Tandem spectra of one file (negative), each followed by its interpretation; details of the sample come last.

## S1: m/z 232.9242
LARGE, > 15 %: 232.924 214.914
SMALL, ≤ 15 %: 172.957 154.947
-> Reads as inorganic or metal-containing ion. (p = 0.80). Elutes at 382 s. CE 30.

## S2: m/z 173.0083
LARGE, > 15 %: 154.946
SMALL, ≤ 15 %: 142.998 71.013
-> Ion formula probably C6H5O6-. This spectrum alone may not be enough to confirm it. Much of the strong signal is not assigned to this ion. The spectrum may be mixed. Elutes at 382 s. CE 30.

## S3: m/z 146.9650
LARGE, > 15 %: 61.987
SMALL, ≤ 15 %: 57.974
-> Reads as inorganic or metal-containing ion. (p = 0.65). Elutes at 382 s. CE 30.

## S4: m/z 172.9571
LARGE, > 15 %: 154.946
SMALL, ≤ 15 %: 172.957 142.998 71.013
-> Reads as inorganic or metal-containing ion. (p = 0.80). Elutes at 382 s. CE 30.

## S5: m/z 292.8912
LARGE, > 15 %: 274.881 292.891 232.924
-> Reads as inorganic or metal-containing ion. A better scan would help confirm this. (p = 0.78). Elutes at 383 s. CE 30.

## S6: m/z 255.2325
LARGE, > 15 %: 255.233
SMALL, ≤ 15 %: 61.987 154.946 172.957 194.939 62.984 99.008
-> The ion is C16H31O2-. A better scan would help confirm this. Elutes at 383 s. CE 30.

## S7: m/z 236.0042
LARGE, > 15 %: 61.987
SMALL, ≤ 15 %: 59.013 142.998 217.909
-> Formula candidates: C6H6NO9- 0.76; C7H10NO4S2- 0.23. If C6H6NO9-: fragment formulas: 142.998 C5H3O5-, 59.013 C2H3O2-. Elutes at 383 s. CE 30.

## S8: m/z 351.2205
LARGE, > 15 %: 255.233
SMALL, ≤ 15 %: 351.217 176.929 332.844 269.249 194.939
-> Formula candidates: C17H35O5S- 0.35. Elutes at 383 s. CE 30.

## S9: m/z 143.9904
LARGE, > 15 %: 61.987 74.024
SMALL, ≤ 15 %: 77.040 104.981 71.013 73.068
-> No annotation. Elutes at 384 s. CE 30.

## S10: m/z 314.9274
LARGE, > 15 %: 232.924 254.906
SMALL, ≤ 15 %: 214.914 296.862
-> Reads as inorganic or metal-containing ion. (p = 0.80). Elutes at 384 s. CE 30.

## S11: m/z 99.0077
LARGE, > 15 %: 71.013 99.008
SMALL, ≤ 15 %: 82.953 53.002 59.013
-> Losses from the precursor: CO to 71.013. Elutes at 384 s. CE 30.

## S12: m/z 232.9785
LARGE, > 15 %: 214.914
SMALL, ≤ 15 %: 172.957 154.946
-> Reads as inorganic or metal-containing ion. (p = 0.80) The spectrum may be mixed. Elutes at 385 s. CE 30.

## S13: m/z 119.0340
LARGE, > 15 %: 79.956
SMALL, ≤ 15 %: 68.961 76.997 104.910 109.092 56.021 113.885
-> Ion formula probably C4H7O4-. A better scan would help confirm this. Much of the strong signal is not assigned to this ion. Elutes at 385 s. CE 30.

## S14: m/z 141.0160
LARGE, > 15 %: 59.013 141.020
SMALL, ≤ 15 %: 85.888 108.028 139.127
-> Ion formula probably C4H6NaO4-. Another ion of the same compound would help confirm this. (p = 0.56). Elutes at 385 s. CE 30.
Peaks:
- 59.013 = C2H3O2- loss of C2H3NaO2

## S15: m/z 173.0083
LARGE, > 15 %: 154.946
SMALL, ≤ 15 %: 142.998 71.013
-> Ion formula probably C6H5O6-. Possibly formed in the source. Much of the strong signal is not assigned to this ion. The spectrum may be mixed. Elutes at 386 s. CE 30.

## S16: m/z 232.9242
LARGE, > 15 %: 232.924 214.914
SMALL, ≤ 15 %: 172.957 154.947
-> Reads as inorganic or metal-containing ion. (p = 0.80). Elutes at 386 s. CE 30.

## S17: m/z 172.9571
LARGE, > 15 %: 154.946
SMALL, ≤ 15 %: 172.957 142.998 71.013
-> Reads as inorganic or metal-containing ion. (p = 0.80). Elutes at 386 s. CE 30.

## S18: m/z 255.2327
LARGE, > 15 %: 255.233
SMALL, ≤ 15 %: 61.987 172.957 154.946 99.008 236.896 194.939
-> The ion is C16H31O2-. A better scan would help confirm this. Elutes at 386 s. CE 30.

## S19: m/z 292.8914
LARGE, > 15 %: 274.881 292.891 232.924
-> Reads as inorganic or metal-containing ion. A better scan would help confirm this. (p = 0.78). Elutes at 387 s. CE 30.

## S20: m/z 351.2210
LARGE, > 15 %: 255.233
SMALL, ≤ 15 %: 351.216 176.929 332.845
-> Formula candidates: C17H35O5S- 0.42. Elutes at 387 s. CE 30.

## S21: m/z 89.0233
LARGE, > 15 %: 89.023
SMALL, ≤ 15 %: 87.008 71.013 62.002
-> C3H5O3-; most likely C3H6O3 as [M-H]-. No structure assigned. Elutes at 387 s. CE 30.

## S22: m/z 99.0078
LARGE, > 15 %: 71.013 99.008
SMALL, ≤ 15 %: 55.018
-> C4H3O3-; most likely C4H4O3 as [M-H]-. No structure assigned. (p = 0.84). Elutes at 388 s. CE 30.
Ranked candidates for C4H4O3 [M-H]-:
- 0.17 2-(hydroxymethylidene)propanedial, O=CC(C=O)=CO
- 0.83 other
Peaks:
- 99.008 = C4H3O3- (precursor)
- 71.013 = C3H3O2- loss of CO

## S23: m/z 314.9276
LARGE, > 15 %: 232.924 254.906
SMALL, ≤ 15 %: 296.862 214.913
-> Reads as inorganic or metal-containing ion. (p = 0.80). Elutes at 388 s. CE 30.

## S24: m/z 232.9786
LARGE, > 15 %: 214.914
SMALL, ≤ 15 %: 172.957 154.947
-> Reads as inorganic or metal-containing ion. (p = 0.80) The spectrum may be mixed. Elutes at 388 s. CE 30.

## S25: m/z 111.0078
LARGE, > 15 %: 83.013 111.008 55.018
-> C5H3O3-; most likely C5H4O3 as [M-H]-. No structure assigned. A better scan would help confirm this. (p = 0.91). Elutes at 388 s. CE 30.
Ranked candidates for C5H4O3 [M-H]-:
- 0.12 3-hydroxy-2H-pyran-2-one, O=c1occcc1O
- 0.05 2-hydroxyfuran-3-carbaldehyde, O=Cc1ccoc1O
- 0.05 5-hydroxyfuran-2-carbaldehyde, O=Cc1ccc(O)o1
- 0.04 3-hydroxyfuran-2-carbaldehyde, O=Cc1occc1O
- 0.03 5-hydroxycyclopent-3-ene-1,2-dione, O=C1C=CC(O)C1=O (in silico)
- 0.71 other
Peaks:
- 111.008 = C5H3O3- (precursor)
- 83.013 = C4H3O2- loss of CO
- 55.018 = C3H3O- loss of C2O2

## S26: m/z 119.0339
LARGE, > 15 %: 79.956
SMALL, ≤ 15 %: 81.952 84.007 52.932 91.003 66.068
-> Ion formula probably C4H7O4-. A better scan would help confirm this. Much of the strong signal is not assigned to this ion. Elutes at 389 s. CE 30.

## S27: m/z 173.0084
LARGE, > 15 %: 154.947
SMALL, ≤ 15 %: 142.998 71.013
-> Ion formula probably C6H5O6-. Possibly formed in the source. Much of the strong signal is not assigned to this ion. The spectrum may be mixed. Elutes at 390 s. CE 30.

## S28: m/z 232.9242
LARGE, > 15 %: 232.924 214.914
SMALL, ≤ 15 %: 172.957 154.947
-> Reads as inorganic or metal-containing ion. (p = 0.80). Elutes at 390 s. CE 30.

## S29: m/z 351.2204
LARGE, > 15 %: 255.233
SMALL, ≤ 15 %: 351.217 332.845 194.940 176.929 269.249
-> Formula candidates: C17H35O5S- 0.21. Elutes at 390 s. CE 30.

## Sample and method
Sample origin: Mus musculus
Instrument: Thermo Q Exactive HF-X Orbitrap
This injection: genotype: wild type; material: Liver; treatment: fed (control); method: HILIC negative mode; extract: acetonitrile/methanol/water 4/4/2
Study: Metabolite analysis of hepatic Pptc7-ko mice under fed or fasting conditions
